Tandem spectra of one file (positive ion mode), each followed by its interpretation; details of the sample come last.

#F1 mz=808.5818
**over 70%** 146.9817 [C2H5NaO4P+]
**30 to 70%** 86.0965 [C5H12N+], 625.5155, 749.5047, 808.5807 [precursor]
**10 to 30%** 95.0856 [C7H11+], 603.5345 [C39H71O4+]
**up to 10%** 81.0699 [C6H9+], 83.0854 [C6H11+], 97.1012 [C7H13+], 107.0850 [C8H11+], 107.9508, 135.1168 [C10H15+], 172.8676, 175.0037, 184.0723, 201.2159, 222.0914 [C15H12NO+], 233.7538, 292.0024, 400.9059, 669.4504 [C37H66O8P+]
Assignment: Likely formula C44H84NO8P ([M+Na]+, ion C44H84NNaO8P+). Class: Glycerophospholipids. Estimated probability 0.71. It comes off at 474 s.

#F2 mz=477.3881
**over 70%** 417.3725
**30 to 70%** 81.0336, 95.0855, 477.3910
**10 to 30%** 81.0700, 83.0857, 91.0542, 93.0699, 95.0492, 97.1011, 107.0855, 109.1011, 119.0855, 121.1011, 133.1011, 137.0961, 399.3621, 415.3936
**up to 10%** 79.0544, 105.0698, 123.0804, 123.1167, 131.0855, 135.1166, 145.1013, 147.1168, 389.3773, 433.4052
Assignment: Fragments with one fitting formula: 147.1168 C11H15+, 145.1013 C11H13+, 137.0961 C9H13O+, 135.1166 C10H15+, 133.1011 C10H13+, 131.0855 C10H11+, 123.1167 C9H15+, 123.0804 C8H11O+, 121.1011 C9H13+, 119.0855 C9H11+, 109.1011 C8H13+, 107.0855 C8H11+, 105.0698 C8H9+, 97.1011 C7H13+, 95.0855 C7H11+, 95.0492 C6H7O+, 93.0699 C7H9+, 91.0542 C7H7+, 83.0857 C6H11+, 81.0700 C6H9+, 81.0336 C5H5O+, 79.0544 C6H7+. It comes off at 536 s.

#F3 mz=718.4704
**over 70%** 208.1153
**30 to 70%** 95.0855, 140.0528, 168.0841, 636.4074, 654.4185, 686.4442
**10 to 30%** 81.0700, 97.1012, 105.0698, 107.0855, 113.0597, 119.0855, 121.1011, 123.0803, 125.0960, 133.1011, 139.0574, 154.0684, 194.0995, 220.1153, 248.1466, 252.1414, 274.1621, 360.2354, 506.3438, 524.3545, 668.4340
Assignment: Losses from the precursor: CH4O to 686.4442. Fragments with one fitting formula: 133.1011 C10H13+, 125.0960 C8H13O+, 123.0803 C8H11O+, 121.1011 C9H13+, 119.0855 C9H11+, 113.0597 C6H9O2+, 107.0855 C8H11+, 105.0698 C8H9+, 97.1012 C7H13+, 95.0855 C7H11+, 81.0700 C6H9+. It comes off at 528 s.

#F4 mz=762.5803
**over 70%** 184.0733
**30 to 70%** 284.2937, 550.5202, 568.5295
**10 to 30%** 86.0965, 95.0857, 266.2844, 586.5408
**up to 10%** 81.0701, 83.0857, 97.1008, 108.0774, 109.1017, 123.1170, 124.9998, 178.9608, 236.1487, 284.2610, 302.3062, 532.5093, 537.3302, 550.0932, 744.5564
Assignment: Fragments with one fitting formula: 123.1170 C9H15+, 109.1017 C8H13+, 95.0857 C7H11+, 86.0965 C5H12N+, 83.0857 C6H11+, 81.0701 C6H9+. It comes off at 538 s.

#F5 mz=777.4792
**over 70%** 120.0807 [C8H10N+]
**30 to 70%** 188.1432 [C13H18N+]
**10 to 30%** 86.0964 [C5H12N+], 319.2014 [C18H27N2O3+], 387.2638 [C23H35N2O3+], 403.2957 [C24H39N2O3+], 415.2592 [C24H35N2O4+], 749.4829 [C43H65N4O7+]
**up to 10%** 105.0698 [C8H9+], 216.1386 [C14H18NO+], 234.1130 [C13H16NO3+], 234.1489 [C14H20NO2+], 256.2272 [C15H30NO2+], 302.1756 [C18H24NO3+], 347.1957, 386.2679 [C24H36NO3+], 471.3585 [C29H47N2O3+], 499.3539 [C30H47N2O4+], 602.4140
Assignment: Likely formula C44H64N4O8 ([M+H]+, ion C44H65N4O8+). Estimated probability 0.81. It comes off at 466 s.

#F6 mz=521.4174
**over 70%** 521.4171 [precursor]
**10 to 30%** 111.0440 [C6H7O2+], 477.3914 [C28H54NaO4+]
**up to 10%** 83.0492 [C5H7O+], 170.2197, 194.9994, 236.8731, 236.8979, 251.0265, 294.0867, 424.1172, 506.8018
Assignment: Best ion formula, uncertain: C30H58NaO5+. Another ion of the same compound would help confirm this. Estimated probability 0.63. It comes off at 480 s.

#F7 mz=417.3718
**over 70%** 81.0336 [C5H5O+], 417.3719 [precursor]
**30 to 70%** 81.0700 [C6H9+], 95.0491 [C6H7O+], 95.0855 [C7H11+], 109.1012 [C8H13+], 119.0854 [C9H11+], 399.3622 [C28H47O+]
**10 to 30%** 79.0544 [C6H7+], 83.0856 [C6H11+], 91.0542 [C7H7+], 93.0699 [C7H9+], 97.1011 [C7H13+], 105.0698 [C8H9+], 107.0854 [C8H11+], 121.1011 [C9H13+], 123.0804 [C8H11O+], 123.1167 [C9H15+], 131.0856 [C10H11+], 133.1010 [C10H13+], 135.1165 [C10H15+], 137.0959 [C9H13O+], 147.1168 [C11H15+]
**up to 10%** 145.1009 [C11H13+], 149.1324 [C11H17+], 161.1324 [C12H17+], 171.1166 [C13H15+], 381.3507 [C28H45+]
Assignment: Best ion formula, uncertain: C28H49O2+. Estimated probability 0.51. It comes off at 539 s.

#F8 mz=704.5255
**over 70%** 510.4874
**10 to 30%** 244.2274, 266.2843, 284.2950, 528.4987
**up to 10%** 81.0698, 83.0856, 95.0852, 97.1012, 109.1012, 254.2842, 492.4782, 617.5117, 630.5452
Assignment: Formula candidates: C45H70NO5+ (91% of fragment height). If C45H70NO5+: assigned ions: 492.4782 C32H62NO2+, 284.2950 C18H38NO+, 266.2843 C18H36N+, 254.2842 C17H36N+, 244.2274 C14H30NO2+, 97.1012 C7H13+, 95.0852 C7H11+, 81.0698 C6H9+. It comes off at 529 s.

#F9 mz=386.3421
**over 70%** 105.0699 [C8H9+]
**30 to 70%** 122.0964 [C8H12N+], 386.3421 [precursor]
**up to 10%** 95.0855, 148.0756
Assignment: A weak lead: FA 18:1 amide of phenethylamine, C26H43NO, [M+H]+. Estimated probability 0.54. It comes off at 514 s.

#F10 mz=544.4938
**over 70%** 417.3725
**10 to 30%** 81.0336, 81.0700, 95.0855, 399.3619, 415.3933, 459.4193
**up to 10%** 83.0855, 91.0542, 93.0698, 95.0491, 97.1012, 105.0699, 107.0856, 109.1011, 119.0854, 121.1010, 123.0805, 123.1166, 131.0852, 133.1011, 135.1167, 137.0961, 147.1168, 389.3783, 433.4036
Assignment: Likely formula C32H62O5 ([M+NH4]+, ion C32H66NO5+). Much of the strong signal is not assigned to this ion. It comes off at 537 s.

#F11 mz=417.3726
**over 70%** 81.0337 [C5H5O+], 417.3737 [precursor]
**30 to 70%** 81.0701 [C6H9+], 95.0492 [C6H7O+], 95.0857 [C7H11+]
**10 to 30%** 79.0544 [C6H7+], 83.0858 [C6H11+], 91.0543 [C7H7+], 93.0700 [C7H9+], 105.0699 [C8H9+], 107.0854 [C8H11+], 109.1012 [C8H13+], 119.0858 [C9H11+], 121.1012 [C9H13+], 123.0802 [C8H11O+], 123.1169 [C9H15+], 131.0851 [C10H11+], 133.1012 [C10H13+], 135.1165 [C10H15+], 137.0957 [C9H13O+], 399.3625 [C28H47O+]
**up to 10%** 82.9268, 97.1013 [C7H13+], 109.0645 [C7H9O+], 147.1166 [C11H15+], 161.1327 [C12H17+], 190.8762, 389.3773 [C27H49O+]
Assignment: Best ion formula, uncertain: C28H49O2+. Estimated probability 0.51. It comes off at 486 s.

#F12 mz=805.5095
**over 70%** 120.0808 [C8H10N+]
**30 to 70%** 188.1432 [C13H18N+]
**10 to 30%** 86.0967 [C5H12N+], 319.2014 [C18H27N2O3+], 431.3266 [C26H43N2O3+], 777.5129
**up to 10%** 105.0695 [C8H9+], 189.8580, 234.1498, 284.2587 [C17H34NO2+], 302.1759 [C18H24NO3+], 347.1963 [C19H27N2O4+], 387.2648 [C23H35N2O3+], 527.3841 [C32H51N2O4+], 632.6049
Assignment: Best ion formula, uncertain: C46H69N4O8+. Estimated probability 0.64. It comes off at 518 s.

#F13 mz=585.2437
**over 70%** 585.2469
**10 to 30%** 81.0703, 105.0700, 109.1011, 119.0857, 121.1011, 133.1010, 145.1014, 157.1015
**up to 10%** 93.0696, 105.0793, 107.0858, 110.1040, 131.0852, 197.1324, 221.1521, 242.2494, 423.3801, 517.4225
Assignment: Fragments with one fitting formula: 157.1015 C12H13+, 145.1014 C11H13+, 133.1010 C10H13+, 131.0852 C10H11+, 121.1011 C9H13+, 119.0857 C9H11+, 109.1011 C8H13+, 107.0858 C8H11+, 105.0700 C8H9+, 93.0696 C7H9+, 81.0703 C6H9+. It comes off at 538 s.

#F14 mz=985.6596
**over 70%** 100.1121 [C6H14N+]
**10 to 30%** 88.0758 [C4H10NO+], 411.3576 [C24H47N2O3+], 420.2498 [C22H34N3O5+], 439.3517
**up to 10%** 86.0966 [C5H12N+], 120.0808 [C8H10N+], 155.0812, 172.0970, 216.1385, 326.2700 [C19H36NO3+], 349.2133, 488.3143, 510.3929, 643.4633 [C33H63N4O8+], 858.5964, 886.5902 [C48H80N5O10+]
Assignment: [M+H]+ of C53H88N6O11; a weak lead is CCCCCCCCCCC1OC(=O)C(CC(C)C)N(C)C(=O)C(C(C)C)NC(=O)C(Cc2ccccc2)NC(=O)C(C(C)CC)OC(=O)C(C(C)OC)NC(=O)C(C)NC(=O)C(CC(C)C)NC1=O or something close to it. Class: Peptidomimetics. Estimated probability 0.51. It comes off at 504 s.
Possible structures for C53H88N6O11 [M+H]+ (probability): CCCCCCCCCCC1OC(=O)C(CC(C)C)N(C)C(=O)C(C(C)C)NC(=O)C(Cc2ccccc2)NC(=O)C(C(C)CC)OC(=O)C(C(C)OC)NC(=O)C(C)NC(=O)C(CC(C)C)NC1=O (0.19); none of these (0.81)

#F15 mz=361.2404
**over 70%** 143.0160 [C6H7O2S+]
**10 to 30%** 89.0055 [C3H5OS+], 115.0212 [C5H7OS+], 175.0419 [C7H11O3S+]
Assignment: [M+H]+ of C19H36O4S; a weak lead is methyl 3-(3-dodecoxy-3-oxopropyl)sulfanylpropanoate, CCCCCCCCCCCCOC(=O)CCSCCC(=O)OC or something close to it. Estimated probability 0.51. It comes off at 473 s.
Possible structures for C19H36O4S [M+H]+ (probability): methyl 3-(3-dodecoxy-3-oxopropyl)sulfanylpropanoate, CCCCCCCCCCCCOC(=O)CCSCCC(=O)OC (0.51); 3-(3-oxo-3-tridecoxypropyl)sulfanylpropanoic acid, CCCCCCCCCCCCCOC(=O)CCSCCC(=O)O (0.04); none of these (0.45)

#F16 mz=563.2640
**over 70%** 535.2699 [C33H35N4O3+]
**30 to 70%** 503.2440 [C32H31N4O2+], 563.2646 [precursor]
**10 to 30%** 421.2385
**up to 10%** 420.2335 [C30H30NO+], 461.1954, 476.2191, 477.2644 [C31H33N4O+], 488.2203
Assignment: Best ion formula, uncertain: C34H35N4O4+. Class: Tetrapyrroles and derivatives. Estimated probability 0.82. It comes off at 537 s.
Possible structures for C34H34N4O4 [M+H]+ (probability): C=CC1=C(C)c2cc3[nH]c(cc4nc(cc5[nH]c(cc1n2)c(C)c5CCC(=O)O)C(CCOC=O)=C4C)c(C)c3C=C (0.20); none of these (0.80)

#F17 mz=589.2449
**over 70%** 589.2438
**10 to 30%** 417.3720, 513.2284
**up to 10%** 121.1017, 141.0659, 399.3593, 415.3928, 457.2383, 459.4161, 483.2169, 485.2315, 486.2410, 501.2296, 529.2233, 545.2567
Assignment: Losses from the precursor: C2H4O2 to 529.2233. Fragments with one fitting formula: 141.0659 C6H9N2O2+, 121.1017 C9H13+. It comes off at 461 s.

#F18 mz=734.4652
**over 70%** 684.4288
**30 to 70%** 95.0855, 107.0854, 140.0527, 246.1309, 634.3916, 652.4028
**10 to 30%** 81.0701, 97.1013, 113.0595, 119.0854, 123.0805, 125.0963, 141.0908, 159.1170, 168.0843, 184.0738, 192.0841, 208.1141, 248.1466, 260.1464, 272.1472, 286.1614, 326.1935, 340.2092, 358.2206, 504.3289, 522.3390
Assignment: Fragments with one fitting formula: 159.1170 C12H15+, 141.0908 C8H13O2+, 125.0963 C8H13O+, 123.0805 C8H11O+, 119.0854 C9H11+, 113.0595 C6H9O2+, 107.0854 C8H11+, 97.1013 C7H13+, 95.0855 C7H11+, 81.0701 C6H9+. It comes off at 485 s.

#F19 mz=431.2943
**over 70%** 133.0647 [C9H9O+]
**30 to 70%** 203.1432 [C14H19O+]
**10 to 30%** 90.9766, 93.0699 [C7H9+], 105.0700 [C8H9+], 107.0856 [C8H11+], 119.0857 [C9H11+], 121.1010 [C9H13+], 131.0855 [C10H11+], 145.1012 [C11H13+], 147.0805 [C10H11O+], 147.1167 [C11H15+], 157.1013 [C12H13+], 158.9640, 185.1323 [C14H17+]
**up to 10%** 91.0542 [C7H7+], 95.0491 [C6H7O+], 95.0855 [C7H11+], 133.1013 [C10H13+], 137.0959 [C9H13O+], 143.0852 [C11H11+], 149.0961 [C10H13O+], 159.1171 [C12H15+], 161.0959 [C11H13O+], 171.1170 [C13H15+], 173.1326 [C13H17+], 183.1164 [C14H15+], 226.9515
Assignment: Likely formula C30H38O2 ([M+H]+, ion C30H39O2+). Estimated probability 0.79. It comes off at 472 s.
Possible structures for C30H38O2 [M+H]+ (probability): CC(C=O)=CC=CC(C)=CC=CC=C(C)C=CC=C(C)C=CC1=C(C)C(=O)CCC1(C)C (in silico) (0.14); none of these (0.86)

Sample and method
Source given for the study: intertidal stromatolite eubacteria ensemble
Instrument: Q Exactive
Preparation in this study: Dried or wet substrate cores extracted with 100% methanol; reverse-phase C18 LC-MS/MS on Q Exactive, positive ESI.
Extract: methanol (100%)
Material: stromatolite substrate core
Setting: Middle of pool
Method: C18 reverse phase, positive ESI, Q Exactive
Core depth: bottom
Time: day 2
Study: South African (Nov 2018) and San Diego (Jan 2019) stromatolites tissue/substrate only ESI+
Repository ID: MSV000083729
